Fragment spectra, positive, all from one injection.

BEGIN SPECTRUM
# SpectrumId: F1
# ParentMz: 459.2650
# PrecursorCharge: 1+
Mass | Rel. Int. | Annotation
403.202 | 100.0 | C23H32O4P+ (loss of C4H8)
347.140 | 75.9 | C19H24O4P+
291.077 | 26.3 | C15H16O4P+
END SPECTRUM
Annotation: Ion formula probably C27H40O4P+. It comes off at 26.8 min.

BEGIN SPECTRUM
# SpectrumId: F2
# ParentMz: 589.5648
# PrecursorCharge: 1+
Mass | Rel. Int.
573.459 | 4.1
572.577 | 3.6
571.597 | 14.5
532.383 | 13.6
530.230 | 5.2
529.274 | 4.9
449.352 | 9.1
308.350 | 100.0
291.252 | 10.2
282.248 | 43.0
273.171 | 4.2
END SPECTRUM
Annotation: Ion formula probably C38H73N2O2+. This scan alone may not settle the call. Some main peaks are unassigned, so the spectrum may be mixed. It comes off at 26.9 min.

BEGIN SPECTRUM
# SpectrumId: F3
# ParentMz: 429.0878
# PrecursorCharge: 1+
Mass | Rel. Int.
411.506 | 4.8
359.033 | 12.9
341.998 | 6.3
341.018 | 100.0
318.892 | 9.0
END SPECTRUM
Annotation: Likely siloxane background ion. This scan alone may not settle the call. It comes off at 26.9 min.

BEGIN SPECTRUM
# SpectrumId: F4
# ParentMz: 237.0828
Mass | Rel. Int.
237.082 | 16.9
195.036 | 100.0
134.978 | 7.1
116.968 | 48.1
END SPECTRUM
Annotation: Likely calcium adduct ion: CaC8H21O3S+. It comes off at 27.0 min.

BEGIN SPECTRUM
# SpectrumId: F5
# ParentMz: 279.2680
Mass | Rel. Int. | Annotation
279.268 | 100.0 | C19H35O+ (precursor)
262.223 | 0.7 | 
261.257 | 14.4 | C19H33+ (loss of H2O)
205.195 | 1.1 | C15H25+ (loss of C4H10O)
191.180 | 0.8 | C14H23+ (loss of C5H12O)
177.164 | 1.0 | C13H21+
165.163 | 1.1 | C12H21+
163.148 | 1.8 | C12H19+
151.148 | 1.1 | C11H19+
149.132 | 2.2 | C11H17+
149.023 | 1.2 | 
137.132 | 1.6 | C10H17+
135.117 | 3.5 | C10H15+
125.132 | 1.5 | C9H17+
125.096 | 0.7 | C8H13O+
123.117 | 2.6 | C9H15+
121.101 | 2.3 | C9H13+
111.117 | 3.5 | C8H15+
111.080 | 1.3 | C7H11O+
109.101 | 4.6 | C8H13+
97.101 | 5.1 | C7H13+
95.085 | 4.2 | C7H11+
END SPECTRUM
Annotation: A weak lead: FA 19:1, C19H36O2, [M+H-H2O]+. It comes off at 27.0 min.

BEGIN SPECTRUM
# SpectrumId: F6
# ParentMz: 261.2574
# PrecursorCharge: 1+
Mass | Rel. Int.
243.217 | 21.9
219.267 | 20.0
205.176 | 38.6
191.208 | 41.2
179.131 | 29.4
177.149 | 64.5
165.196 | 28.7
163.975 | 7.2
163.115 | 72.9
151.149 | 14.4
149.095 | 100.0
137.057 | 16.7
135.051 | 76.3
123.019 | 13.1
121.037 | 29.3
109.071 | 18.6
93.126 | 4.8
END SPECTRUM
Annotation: Ion formula probably C19H33+. This scan alone may not settle the call. Some main peaks are unassigned, so the spectrum may be mixed. It comes off at 27.2 min.

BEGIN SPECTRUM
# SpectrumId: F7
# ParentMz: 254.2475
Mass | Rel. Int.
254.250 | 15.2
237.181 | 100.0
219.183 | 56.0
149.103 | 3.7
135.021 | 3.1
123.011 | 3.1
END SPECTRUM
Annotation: The ion is C16H32NO+. This scan alone may not settle the call. Some main peaks are unassigned, so the spectrum may be mixed. It comes off at 27.3 min.

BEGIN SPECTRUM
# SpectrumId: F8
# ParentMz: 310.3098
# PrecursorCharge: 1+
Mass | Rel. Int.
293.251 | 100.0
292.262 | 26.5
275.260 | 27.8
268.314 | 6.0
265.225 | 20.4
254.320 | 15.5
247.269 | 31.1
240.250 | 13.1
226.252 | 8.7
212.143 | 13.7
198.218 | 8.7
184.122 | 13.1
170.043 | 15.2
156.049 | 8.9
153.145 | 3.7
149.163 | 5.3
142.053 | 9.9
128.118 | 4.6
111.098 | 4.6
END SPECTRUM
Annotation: Ion formula probably C20H40NO+. This scan alone may not settle the call. It comes off at 27.4 min.

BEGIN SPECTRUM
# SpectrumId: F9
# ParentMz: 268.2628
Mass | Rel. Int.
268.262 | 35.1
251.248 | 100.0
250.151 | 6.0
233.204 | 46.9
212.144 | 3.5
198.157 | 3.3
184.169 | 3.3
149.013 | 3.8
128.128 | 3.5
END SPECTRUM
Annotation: The ion is C17H34NO+. This scan alone may not settle the call. Some main peaks are unassigned, so the spectrum may be mixed. It comes off at 27.5 min.

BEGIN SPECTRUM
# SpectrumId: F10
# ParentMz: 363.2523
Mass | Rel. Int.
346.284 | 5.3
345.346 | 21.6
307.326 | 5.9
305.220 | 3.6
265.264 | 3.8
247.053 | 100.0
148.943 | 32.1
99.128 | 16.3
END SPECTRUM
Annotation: The ion is C22H35O4+. This scan alone may not settle the call. Some main peaks are unassigned, so the spectrum may be mixed. It comes off at 27.5 min.

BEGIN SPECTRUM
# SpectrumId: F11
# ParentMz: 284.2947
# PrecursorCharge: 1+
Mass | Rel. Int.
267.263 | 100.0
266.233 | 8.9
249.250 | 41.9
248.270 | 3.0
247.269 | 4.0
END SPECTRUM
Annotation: Ion formula probably C18H38NO+. It comes off at 27.6 min.

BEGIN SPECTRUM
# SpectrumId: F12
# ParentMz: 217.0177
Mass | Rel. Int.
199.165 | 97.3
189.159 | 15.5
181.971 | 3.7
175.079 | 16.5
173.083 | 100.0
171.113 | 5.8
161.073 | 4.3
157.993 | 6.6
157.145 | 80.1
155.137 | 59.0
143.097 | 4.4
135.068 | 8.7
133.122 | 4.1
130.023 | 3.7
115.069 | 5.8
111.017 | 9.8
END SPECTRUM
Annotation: Not annotated. It comes off at 27.7 min.

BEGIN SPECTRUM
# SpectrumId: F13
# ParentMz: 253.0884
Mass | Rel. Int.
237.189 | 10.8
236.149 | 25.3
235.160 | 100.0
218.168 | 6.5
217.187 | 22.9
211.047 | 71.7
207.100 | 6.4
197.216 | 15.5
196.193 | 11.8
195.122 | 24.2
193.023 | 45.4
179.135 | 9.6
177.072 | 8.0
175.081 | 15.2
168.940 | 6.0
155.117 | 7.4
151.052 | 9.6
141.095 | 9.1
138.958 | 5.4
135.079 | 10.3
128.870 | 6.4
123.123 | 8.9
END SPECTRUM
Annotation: Unassigned. It comes off at 27.8 min.

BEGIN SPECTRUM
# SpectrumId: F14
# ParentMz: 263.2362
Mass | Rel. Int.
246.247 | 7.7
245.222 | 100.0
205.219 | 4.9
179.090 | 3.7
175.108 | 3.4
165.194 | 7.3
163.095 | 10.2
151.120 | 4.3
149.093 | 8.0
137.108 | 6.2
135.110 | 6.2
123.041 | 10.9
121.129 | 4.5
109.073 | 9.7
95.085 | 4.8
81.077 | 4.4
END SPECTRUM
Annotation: The ion is C18H31O+. This ion alone may not settle the call. It comes off at 27.8 min.

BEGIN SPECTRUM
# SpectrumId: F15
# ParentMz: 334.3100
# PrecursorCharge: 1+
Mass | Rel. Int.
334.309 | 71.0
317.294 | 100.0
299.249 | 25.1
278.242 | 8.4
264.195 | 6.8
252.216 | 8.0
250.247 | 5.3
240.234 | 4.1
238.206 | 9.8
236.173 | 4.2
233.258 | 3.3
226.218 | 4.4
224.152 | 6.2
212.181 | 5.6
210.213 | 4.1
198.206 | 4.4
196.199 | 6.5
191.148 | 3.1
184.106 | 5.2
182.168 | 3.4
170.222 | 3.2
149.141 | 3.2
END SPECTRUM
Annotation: Ion formula probably C22H40NO+. This scan alone may not settle the call. Some main peaks are unassigned, so the spectrum may be mixed. It comes off at 27.9 min.

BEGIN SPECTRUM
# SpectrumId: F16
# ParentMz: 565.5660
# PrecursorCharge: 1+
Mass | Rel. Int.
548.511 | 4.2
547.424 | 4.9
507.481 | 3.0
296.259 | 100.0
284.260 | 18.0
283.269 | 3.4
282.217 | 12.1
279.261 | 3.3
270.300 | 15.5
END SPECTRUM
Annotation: The ion is C36H73N2O2+. This scan alone may not settle the call. It comes off at 27.9 min.

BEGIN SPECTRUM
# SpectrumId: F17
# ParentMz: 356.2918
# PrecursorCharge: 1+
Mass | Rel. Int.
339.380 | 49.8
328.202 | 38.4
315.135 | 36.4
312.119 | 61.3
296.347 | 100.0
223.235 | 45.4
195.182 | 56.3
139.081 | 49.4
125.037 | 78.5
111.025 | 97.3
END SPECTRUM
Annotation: The ion is C22H39NNaO+. This ion alone may not settle the call. It comes off at 27.9 min.

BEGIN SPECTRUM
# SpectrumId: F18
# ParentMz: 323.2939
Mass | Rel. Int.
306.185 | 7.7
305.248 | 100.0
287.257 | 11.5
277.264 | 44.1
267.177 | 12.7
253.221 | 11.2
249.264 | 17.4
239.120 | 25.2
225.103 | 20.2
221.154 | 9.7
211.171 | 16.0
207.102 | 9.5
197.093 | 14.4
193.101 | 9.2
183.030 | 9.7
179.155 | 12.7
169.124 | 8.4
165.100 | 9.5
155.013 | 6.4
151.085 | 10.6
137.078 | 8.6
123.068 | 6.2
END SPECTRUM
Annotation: The ion is C21H39O2+. This scan alone may not settle the call. Some main peaks are unassigned, so the spectrum may be mixed. It comes off at 28.0 min.

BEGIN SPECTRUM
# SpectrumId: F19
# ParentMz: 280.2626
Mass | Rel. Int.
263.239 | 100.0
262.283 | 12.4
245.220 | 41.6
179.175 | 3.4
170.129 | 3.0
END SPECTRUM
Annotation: Ion formula probably C18H34NO+. It comes off at 28.1 min.

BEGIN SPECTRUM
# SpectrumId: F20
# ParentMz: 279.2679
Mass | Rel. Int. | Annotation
279.268 | 100.0 | C19H35O+ (precursor)
262.224 | 1.1 | 
261.257 | 16.5 | C19H33+ (loss of H2O)
191.179 | 1.0 | C14H23+ (loss of C5H12O)
179.180 | 1.0 | C13H23+
177.163 | 1.3 | C13H21+
165.164 | 1.4 | C12H21+
163.148 | 2.5 | C12H19+
151.148 | 1.3 | C11H19+
149.132 | 3.4 | C11H17+
149.023 | 1.1 | 
139.112 | 1.1 | C9H15O+
137.132 | 1.8 | C10H17+
135.117 | 3.4 | C10H15+
125.132 | 1.7 | C9H17+
123.117 | 2.6 | C9H15+
121.101 | 2.9 | C9H13+
111.117 | 4.2 | C8H15+
111.080 | 1.4 | C7H11O+
109.101 | 5.0 | C8H13+
97.101 | 6.3 | C7H13+
95.085 | 4.5 | C7H11+
END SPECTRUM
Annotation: A weak lead: FA 19:1, C19H36O2, [M+H-H2O]+. It comes off at 28.1 min.

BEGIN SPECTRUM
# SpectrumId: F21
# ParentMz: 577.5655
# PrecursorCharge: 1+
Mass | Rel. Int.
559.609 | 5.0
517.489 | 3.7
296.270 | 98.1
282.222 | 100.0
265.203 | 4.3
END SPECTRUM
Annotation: Tentative formulas, best first: C37H73N2O2+ 0.69. Top candidate: [M+H]+ of C37H72N2O2. It comes off at 28.1 min.

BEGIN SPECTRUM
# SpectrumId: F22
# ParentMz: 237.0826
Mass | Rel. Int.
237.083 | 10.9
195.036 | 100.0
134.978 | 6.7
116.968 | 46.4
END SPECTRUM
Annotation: Likely calcium adduct ion: CaC8H21O3S+. It comes off at 28.1 min.

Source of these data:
Source: Homo sapiens
Acquired on: LTQ Orbitrap Velos
Treatment: MERS-CoV delta35 mutant infection
Material: Calu-3 2B4 cells
Method: lipidomics, positive mode
Time: 12 hours
Title: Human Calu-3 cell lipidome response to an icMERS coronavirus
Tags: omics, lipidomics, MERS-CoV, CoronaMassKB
